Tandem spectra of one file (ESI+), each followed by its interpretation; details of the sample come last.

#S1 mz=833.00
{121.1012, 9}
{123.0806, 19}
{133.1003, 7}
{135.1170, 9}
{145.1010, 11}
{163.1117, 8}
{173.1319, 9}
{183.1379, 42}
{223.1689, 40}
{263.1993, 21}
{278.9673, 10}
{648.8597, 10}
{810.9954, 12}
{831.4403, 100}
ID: Not annotated. Observed at 12.4 min.

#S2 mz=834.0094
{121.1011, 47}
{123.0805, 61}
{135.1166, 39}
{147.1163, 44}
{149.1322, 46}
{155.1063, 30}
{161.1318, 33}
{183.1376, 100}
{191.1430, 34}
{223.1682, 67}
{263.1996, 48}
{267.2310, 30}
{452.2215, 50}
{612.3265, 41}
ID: Not annotated. Observed at 12.9 min.

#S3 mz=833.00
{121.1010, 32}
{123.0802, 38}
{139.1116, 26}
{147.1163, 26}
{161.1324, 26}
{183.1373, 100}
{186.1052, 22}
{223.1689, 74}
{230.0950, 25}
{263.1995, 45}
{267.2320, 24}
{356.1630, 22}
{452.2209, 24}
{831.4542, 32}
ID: No confident match or formula. Observed at 12.8 min.

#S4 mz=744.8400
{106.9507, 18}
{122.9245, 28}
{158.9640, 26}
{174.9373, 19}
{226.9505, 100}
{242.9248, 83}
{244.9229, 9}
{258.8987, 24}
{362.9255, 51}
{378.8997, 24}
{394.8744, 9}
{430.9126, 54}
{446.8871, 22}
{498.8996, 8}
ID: Likely salt cluster ion: C8H12O22SNa11+. Estimated probability 0.51. Observed at 2.7 min.

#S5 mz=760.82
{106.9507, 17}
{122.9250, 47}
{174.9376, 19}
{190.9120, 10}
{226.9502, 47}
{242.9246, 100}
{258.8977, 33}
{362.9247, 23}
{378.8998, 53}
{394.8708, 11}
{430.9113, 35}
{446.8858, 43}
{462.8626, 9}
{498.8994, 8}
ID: Likely salt cluster ion: C10H10O20ClNa12+. A better scan would help confirm this. Estimated probability 0.86. Observed at 2.5 min.

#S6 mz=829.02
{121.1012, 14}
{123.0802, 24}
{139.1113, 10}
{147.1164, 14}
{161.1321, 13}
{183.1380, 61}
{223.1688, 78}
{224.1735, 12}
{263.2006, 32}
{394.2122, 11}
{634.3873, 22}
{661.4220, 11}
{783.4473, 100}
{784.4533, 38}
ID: Unassigned. Observed at 12.8 min.

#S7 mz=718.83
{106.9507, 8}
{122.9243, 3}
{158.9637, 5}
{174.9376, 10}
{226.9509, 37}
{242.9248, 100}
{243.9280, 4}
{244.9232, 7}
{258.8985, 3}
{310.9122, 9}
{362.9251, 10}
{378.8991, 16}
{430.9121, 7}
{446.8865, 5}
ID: Likely salt cluster ion: C10H10O20Na10K+. Estimated probability 0.83. Observed at 2.6 min.

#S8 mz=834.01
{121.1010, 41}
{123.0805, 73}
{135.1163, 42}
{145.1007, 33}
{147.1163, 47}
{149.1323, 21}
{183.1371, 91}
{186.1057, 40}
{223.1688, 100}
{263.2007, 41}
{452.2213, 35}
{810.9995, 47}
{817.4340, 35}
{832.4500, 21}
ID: No annotation. Observed at 12.6 min.

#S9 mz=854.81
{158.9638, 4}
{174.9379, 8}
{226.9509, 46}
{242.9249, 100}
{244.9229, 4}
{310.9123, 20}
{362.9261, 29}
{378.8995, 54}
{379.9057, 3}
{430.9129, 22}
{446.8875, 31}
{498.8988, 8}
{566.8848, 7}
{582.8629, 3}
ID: Likely salt cluster ion: C12H8O20F6Na10K+. Estimated probability 0.86. Observed at 2.5 min.

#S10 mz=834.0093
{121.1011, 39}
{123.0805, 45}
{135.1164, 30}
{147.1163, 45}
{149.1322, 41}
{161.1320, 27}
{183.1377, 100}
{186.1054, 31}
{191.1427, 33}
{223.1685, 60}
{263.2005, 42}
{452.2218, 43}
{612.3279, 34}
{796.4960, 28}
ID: Unknown. Observed at 12.9 min.

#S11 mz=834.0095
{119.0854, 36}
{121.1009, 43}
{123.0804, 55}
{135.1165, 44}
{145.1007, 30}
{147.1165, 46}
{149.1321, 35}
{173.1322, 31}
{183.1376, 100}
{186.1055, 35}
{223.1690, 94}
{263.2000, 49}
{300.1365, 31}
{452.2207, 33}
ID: Fragments with one fitting formula: 119.0854 C9H11+. Observed at 12.6 min.

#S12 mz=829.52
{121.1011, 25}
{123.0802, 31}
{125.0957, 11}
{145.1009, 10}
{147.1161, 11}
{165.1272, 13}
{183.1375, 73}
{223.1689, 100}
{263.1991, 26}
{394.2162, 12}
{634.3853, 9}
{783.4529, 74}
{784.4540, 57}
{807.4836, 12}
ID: No annotation. Observed at 12.8 min.

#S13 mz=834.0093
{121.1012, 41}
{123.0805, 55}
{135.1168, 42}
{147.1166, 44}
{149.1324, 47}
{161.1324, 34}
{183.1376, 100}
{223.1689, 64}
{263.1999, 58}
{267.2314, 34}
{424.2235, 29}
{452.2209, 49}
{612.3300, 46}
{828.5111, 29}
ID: Not annotated. Observed at 12.9 min.

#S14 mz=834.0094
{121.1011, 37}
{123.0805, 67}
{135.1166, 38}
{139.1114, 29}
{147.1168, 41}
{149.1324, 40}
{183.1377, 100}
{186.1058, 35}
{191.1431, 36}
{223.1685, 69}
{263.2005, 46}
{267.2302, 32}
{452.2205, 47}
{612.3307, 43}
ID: Unknown. Observed at 12.9 min.

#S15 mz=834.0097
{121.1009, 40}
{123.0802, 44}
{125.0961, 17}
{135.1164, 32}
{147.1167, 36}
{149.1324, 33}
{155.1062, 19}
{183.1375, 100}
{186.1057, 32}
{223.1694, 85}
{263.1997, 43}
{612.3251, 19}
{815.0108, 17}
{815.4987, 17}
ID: Unknown. Observed at 12.8 min.

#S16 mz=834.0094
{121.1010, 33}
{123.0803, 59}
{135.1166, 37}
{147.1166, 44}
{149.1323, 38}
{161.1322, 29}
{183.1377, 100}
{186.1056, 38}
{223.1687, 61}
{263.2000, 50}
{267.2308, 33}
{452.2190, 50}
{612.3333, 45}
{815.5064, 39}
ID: Not annotated. Observed at 12.9 min.

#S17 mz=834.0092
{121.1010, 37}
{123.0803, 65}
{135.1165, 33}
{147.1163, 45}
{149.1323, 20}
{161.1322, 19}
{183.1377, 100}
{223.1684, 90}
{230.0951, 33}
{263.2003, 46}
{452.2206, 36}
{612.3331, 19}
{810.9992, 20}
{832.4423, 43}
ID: Unknown. Observed at 12.7 min.

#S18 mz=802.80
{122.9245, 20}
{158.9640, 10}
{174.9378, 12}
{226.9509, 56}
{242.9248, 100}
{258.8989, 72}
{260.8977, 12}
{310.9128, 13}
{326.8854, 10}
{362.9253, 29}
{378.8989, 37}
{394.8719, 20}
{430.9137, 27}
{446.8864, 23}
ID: Likely salt cluster ion: C11H7O18F6Na8K2+. Estimated probability 0.93. Observed at 2.6 min.

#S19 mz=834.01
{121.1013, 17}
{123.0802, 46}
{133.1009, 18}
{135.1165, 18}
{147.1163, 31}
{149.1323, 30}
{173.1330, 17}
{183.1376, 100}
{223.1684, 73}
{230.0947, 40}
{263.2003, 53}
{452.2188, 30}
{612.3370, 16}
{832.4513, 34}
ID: Fragments with one fitting formula: 173.1330 C13H17+. Observed at 12.8 min.

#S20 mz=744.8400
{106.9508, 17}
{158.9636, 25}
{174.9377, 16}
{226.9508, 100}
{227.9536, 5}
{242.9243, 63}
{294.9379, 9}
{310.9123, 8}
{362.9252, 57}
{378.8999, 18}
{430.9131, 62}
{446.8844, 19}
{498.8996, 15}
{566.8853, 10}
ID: Likely salt cluster ion: C8H12O22SNa11+. Estimated probability 0.51. Observed at 2.6 min.

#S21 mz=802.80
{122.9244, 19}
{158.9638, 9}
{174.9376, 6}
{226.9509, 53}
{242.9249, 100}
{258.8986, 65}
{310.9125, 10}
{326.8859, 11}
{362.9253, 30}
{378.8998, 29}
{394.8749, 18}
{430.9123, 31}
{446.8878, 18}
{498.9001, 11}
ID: Likely salt cluster ion: C11H7O18F6Na8K2+. Estimated probability 0.93. Observed at 2.5 min.

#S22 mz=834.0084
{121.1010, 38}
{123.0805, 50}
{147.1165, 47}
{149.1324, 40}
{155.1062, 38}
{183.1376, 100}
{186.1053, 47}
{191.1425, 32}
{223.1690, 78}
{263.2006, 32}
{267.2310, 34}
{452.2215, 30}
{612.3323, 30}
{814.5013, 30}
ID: No confident match or formula. Observed at 12.9 min.

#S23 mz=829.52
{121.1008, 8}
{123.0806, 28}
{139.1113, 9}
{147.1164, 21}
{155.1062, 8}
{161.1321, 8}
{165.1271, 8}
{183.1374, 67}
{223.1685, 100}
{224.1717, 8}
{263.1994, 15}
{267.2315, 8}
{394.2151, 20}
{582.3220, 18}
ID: Not annotated. Observed at 12.9 min.

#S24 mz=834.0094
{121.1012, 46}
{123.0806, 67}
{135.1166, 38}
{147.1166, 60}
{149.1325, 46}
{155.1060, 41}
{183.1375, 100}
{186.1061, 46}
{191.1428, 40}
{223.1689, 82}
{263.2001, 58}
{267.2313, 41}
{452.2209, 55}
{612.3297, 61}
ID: Unassigned. Observed at 12.9 min.

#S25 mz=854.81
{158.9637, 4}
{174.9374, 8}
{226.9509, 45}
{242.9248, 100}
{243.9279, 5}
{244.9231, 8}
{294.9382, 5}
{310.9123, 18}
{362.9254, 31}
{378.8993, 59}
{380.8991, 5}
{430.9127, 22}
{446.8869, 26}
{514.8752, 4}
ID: Likely salt cluster ion: C12H8O20F6Na10K+. Estimated probability 0.86. Observed at 2.7 min.

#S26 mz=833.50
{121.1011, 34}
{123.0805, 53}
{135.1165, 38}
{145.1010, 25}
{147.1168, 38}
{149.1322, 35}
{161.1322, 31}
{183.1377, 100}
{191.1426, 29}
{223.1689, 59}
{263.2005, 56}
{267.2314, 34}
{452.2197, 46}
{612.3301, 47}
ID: Not annotated. Observed at 12.9 min.

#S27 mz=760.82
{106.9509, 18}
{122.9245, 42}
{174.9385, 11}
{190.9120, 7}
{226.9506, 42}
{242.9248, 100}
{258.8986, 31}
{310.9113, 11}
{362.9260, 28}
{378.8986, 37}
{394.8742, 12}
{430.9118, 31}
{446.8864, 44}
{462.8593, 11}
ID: Likely salt cluster ion: C10H10O20ClNa12+. A better scan would help confirm this. Estimated probability 0.87. Observed at 2.6 min.

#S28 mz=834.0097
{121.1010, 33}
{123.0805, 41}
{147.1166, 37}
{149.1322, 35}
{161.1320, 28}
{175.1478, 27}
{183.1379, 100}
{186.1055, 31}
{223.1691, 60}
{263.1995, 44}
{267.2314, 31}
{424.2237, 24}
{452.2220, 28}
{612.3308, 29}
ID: Not annotated. Observed at 12.8 min.

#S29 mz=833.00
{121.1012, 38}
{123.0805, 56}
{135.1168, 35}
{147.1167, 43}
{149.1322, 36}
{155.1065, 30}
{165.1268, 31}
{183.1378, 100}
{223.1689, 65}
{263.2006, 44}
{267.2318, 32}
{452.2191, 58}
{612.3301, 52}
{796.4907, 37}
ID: No confident match or formula. Observed at 12.9 min.

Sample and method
Species: Theonella swinhoei
Mass spectrometer: Q Exactive
Preparation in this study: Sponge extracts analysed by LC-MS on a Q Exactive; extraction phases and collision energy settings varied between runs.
Title: Theonella swinhoei (white chemotype)
MassIVE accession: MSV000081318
